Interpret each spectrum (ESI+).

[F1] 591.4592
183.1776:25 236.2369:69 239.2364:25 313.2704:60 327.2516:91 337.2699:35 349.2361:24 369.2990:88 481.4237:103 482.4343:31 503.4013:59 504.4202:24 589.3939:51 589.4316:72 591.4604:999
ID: Composition C34H64NaO6+; not identified further. A better scan would help confirm this. It comes off at 12.1 min.

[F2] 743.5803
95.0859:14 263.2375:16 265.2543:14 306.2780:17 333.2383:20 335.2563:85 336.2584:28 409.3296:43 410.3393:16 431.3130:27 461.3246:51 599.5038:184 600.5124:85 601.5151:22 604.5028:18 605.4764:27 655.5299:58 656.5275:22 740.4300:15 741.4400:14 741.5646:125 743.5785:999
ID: Small ions: 95.0859 C7H11+. It comes off at 12.2 min.

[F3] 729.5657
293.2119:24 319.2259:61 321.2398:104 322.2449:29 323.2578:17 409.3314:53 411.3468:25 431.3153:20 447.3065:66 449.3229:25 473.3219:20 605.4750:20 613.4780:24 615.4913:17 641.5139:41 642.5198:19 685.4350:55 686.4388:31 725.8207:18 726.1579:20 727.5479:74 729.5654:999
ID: Ion formula probably C43H78NaO7+. It comes off at 12.3 min.

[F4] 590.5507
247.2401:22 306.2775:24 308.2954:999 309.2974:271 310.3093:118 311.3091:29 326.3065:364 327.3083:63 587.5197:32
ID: Tentatively 2-[(9Z)-octadecenoylamino]ethyl (9Z)-octadecenoate, CCCCCCCCC=CCCCCCCCC(=O)NCCOC(=O)CCCCCCCC=CCCCCCCCC or a related isomer (C38H71NO3, [M+H]+). Likely class: Fatty Acyls. Confidence 0.60. It comes off at 12.5 min.
Structure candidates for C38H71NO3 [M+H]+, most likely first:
- 2-[(9Z)-octadecenoylamino]ethyl (9Z)-octadecenoate, CCCCCCCCC=CCCCCCCCC(=O)NCCOC(=O)CCCCCCCC=CCCCCCCCC (0.60)
- something else (0.40)
Peak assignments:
- m/z 308.2954 C20H38NO+
- m/z 326.3065 C20H40NO2+

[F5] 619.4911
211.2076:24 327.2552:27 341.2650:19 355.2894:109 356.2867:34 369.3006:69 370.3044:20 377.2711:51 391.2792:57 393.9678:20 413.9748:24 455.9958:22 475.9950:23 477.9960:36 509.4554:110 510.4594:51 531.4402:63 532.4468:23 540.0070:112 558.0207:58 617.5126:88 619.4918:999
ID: Composition C36H68NaO6+; not identified further. A better scan would help confirm this. It comes off at 12.8 min.

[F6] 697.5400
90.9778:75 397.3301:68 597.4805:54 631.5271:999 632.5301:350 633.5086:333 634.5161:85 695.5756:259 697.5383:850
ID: Reads as inorganic or metal-containing ion. Confidence 0.65. It comes off at 13.0 min.

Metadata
Source given for the study: food metagenome
Mass spectrometer: maXis
Study design: Untargeted LC-MS/MS metabolomics of commercial candy and confectionery products from the Global FoodOmics project. Each food item is extracted with ethanol and compared across product types; blanks and a standard mix are included.
Preparation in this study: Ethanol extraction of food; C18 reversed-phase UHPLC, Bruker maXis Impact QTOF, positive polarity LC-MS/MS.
Sample: method: C18 RP-UHPLC, positive mode, maXis Impact; extract: ethanol; material: TWIX_Chocolate_Fudge_Cookie_Bars
Study: GFOP - Food - Plate23 candy complex
Keywords: Global FoodOmics, GFOP, food, candy, complex foods, metabolome
Accession: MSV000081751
